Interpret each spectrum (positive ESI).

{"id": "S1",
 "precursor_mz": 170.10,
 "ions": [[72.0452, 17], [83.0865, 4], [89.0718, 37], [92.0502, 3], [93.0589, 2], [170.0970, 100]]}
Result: Fragments with one fitting formula: 83.0865 C6H11+. Elutes at 37.9 min.

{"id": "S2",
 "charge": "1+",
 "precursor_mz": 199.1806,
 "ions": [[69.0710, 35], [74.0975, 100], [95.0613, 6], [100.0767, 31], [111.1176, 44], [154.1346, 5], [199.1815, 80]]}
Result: Fragments with one fitting formula: 154.1346 C8H16N3+, 111.1176 C8H15+, 100.0767 C5H10NO+. Elutes at 37.7 min.

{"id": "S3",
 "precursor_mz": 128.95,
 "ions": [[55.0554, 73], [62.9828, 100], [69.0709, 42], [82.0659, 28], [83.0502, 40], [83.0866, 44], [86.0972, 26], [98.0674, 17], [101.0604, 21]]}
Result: No annotation. Elutes at 37.8 min.

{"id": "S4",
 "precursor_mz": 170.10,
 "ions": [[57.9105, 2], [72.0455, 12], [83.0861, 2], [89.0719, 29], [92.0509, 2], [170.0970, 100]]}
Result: Fragments with one fitting formula: 83.0861 C6H11+. Elutes at 38.4 min.

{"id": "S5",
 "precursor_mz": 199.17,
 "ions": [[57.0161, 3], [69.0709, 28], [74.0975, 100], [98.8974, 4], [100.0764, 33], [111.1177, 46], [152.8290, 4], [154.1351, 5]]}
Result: Fragments with one fitting formula: 111.1177 C8H15+. Elutes at 38.6 min.

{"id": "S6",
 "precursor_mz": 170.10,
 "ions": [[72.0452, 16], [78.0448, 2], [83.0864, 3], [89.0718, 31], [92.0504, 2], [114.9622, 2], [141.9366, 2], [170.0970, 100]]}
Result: Fragments with one fitting formula: 83.0864 C6H11+. Elutes at 38.9 min.

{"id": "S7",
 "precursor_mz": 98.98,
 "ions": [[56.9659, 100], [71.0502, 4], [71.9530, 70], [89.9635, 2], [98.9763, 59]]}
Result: Likely inorganic or metal-containing ion. Estimated probability 0.80. Elutes at 38.8 min.

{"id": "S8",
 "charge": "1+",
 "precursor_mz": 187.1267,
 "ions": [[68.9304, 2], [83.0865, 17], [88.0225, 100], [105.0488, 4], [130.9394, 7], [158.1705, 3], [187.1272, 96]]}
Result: Fragments with one fitting formula: 83.0865 C6H11+. Elutes at 38.2 min.

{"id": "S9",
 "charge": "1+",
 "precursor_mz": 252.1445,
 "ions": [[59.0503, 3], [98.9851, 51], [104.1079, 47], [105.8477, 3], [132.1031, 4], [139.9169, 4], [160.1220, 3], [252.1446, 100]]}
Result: Fragments with one fitting formula: 132.1031 C6H14NO2+, 104.1079 C5H14NO+. Possible markers: 104.1079 (choline). Elutes at 38.3 min.

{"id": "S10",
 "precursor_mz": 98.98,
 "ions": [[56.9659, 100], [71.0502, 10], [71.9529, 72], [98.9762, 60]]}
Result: Likely inorganic or metal-containing ion. Estimated probability 0.80. Elutes at 38.1 min.

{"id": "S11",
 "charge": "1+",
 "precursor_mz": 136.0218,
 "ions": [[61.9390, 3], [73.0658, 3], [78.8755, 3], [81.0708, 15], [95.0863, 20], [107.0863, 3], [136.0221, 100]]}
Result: No confident match or formula. Elutes at 39.0 min.

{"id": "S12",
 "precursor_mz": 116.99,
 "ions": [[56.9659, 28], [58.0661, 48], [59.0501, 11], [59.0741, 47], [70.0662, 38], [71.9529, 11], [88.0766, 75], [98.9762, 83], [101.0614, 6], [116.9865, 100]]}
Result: No confident match or formula. Elutes at 38.1 min.

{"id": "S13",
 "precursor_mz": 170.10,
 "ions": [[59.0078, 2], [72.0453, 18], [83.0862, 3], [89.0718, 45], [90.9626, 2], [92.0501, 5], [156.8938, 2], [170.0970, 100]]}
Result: Fragments with one fitting formula: 83.0862 C6H11+. Elutes at 38.2 min.

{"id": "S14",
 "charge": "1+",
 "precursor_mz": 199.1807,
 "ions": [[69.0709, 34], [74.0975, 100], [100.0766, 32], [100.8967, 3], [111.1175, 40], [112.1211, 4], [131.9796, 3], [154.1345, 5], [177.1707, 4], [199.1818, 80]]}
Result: Fragments with one fitting formula: 111.1175 C8H15+, 100.0766 C5H10NO+. Elutes at 38.4 min.

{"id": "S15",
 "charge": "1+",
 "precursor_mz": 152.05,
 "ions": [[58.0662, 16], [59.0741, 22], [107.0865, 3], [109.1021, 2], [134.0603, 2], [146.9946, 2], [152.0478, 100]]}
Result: Not annotated. Elutes at 38.2 min.

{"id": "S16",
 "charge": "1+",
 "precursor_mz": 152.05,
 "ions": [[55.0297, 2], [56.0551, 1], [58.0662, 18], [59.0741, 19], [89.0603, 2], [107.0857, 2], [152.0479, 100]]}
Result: Fragments with one fitting formula: 89.0603 C4H9O2+. Elutes at 38.4 min.

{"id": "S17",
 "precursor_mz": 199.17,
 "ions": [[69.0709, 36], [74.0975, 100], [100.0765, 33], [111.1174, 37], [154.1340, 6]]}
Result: Fragments with one fitting formula: 154.1340 C8H16N3+, 111.1174 C8H15+. Elutes at 38.7 min.

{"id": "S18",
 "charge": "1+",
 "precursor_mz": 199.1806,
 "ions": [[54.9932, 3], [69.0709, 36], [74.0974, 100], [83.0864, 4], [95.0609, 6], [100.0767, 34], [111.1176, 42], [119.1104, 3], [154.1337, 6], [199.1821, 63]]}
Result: Fragments with one fitting formula: 111.1176 C8H15+, 100.0767 C5H10NO+, 74.0974 C4H12N+. Elutes at 38.0 min.

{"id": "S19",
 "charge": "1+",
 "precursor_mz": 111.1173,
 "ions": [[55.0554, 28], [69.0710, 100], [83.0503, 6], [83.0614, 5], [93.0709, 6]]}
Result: Not annotated. Elutes at 38.7 min.

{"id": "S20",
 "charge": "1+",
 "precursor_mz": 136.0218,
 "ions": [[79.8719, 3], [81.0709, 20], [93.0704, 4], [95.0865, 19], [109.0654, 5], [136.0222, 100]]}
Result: Not annotated. Elutes at 38.5 min.

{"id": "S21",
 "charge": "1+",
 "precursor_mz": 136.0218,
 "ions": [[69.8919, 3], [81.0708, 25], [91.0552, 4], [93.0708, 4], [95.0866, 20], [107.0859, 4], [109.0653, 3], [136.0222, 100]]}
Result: Not annotated. Elutes at 38.2 min.

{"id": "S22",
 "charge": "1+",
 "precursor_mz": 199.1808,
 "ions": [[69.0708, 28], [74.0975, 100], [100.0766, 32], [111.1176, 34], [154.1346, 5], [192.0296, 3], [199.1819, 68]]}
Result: Fragments with one fitting formula: 154.1346 C8H16N3+, 111.1176 C8H15+, 100.0766 C5H10NO+, 69.0708 C5H9+. Elutes at 38.7 min.

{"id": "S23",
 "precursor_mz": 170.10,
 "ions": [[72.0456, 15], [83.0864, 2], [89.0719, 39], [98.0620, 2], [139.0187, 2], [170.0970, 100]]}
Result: Fragments with one fitting formula: 83.0864 C6H11+. Elutes at 38.6 min.

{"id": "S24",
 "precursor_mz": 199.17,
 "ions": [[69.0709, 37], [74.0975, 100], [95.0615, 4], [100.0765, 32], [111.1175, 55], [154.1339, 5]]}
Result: Fragments with one fitting formula: 111.1175 C8H15+. Elutes at 38.4 min.

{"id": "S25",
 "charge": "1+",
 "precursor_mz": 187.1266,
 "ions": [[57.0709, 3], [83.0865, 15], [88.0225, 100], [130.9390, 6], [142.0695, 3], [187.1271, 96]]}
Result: Fragments with one fitting formula: 83.0865 C6H11+. Elutes at 37.8 min.

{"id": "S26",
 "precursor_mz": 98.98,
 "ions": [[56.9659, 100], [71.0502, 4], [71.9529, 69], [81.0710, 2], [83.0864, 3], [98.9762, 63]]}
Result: Likely inorganic or metal-containing ion. Estimated probability 0.80. Elutes at 37.7 min.

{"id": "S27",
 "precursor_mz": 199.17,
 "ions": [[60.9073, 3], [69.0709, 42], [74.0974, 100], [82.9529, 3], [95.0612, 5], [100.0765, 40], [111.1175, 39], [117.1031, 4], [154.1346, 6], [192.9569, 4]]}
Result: Fragments with one fitting formula: 154.1346 C8H16N3+, 111.1175 C8H15+. Elutes at 38.0 min.

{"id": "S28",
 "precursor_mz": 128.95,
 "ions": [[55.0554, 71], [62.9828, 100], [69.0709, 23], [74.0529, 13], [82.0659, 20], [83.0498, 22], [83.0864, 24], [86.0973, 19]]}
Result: Unknown. Elutes at 37.4 min.

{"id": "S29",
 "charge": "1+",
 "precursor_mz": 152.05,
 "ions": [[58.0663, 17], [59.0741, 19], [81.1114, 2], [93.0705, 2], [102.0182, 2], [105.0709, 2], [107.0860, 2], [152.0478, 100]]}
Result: Not annotated. Elutes at 38.9 min.

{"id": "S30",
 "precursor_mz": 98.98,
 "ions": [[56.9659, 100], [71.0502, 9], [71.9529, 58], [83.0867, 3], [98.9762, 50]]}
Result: Likely inorganic or metal-containing ion. Estimated probability 0.80. Elutes at 38.4 min.

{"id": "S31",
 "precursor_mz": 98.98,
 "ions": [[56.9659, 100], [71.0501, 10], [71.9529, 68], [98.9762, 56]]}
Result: Likely inorganic or metal-containing ion. Estimated probability 0.80. Elutes at 37.5 min.

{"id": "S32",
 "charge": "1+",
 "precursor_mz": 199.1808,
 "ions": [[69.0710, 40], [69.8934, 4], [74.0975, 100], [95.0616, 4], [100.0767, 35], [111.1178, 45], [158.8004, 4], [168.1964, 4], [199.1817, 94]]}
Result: Fragments with one fitting formula: 111.1178 C8H15+, 100.0767 C5H10NO+. Elutes at 37.8 min.

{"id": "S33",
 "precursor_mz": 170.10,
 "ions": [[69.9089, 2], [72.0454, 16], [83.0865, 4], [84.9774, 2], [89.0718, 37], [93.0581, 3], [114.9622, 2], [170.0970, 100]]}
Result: Fragments with one fitting formula: 83.0865 C6H11+. Elutes at 37.5 min.

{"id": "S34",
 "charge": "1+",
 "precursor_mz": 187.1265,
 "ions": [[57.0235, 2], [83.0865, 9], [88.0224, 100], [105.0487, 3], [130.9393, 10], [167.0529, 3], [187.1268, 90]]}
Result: Fragments with one fitting formula: 83.0865 C6H11+. Elutes at 38.9 min.

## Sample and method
Organism: Solirubrobacter_sp
Acquired on: Q Exactive
Preparation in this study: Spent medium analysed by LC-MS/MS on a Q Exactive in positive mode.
Strain: URHD0082
Material: spent medium
Treatment: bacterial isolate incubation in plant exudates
Method: Q Exactive, positive mode, LC-MS/MS
Data set: Avena isolates exudates uptake
Accession: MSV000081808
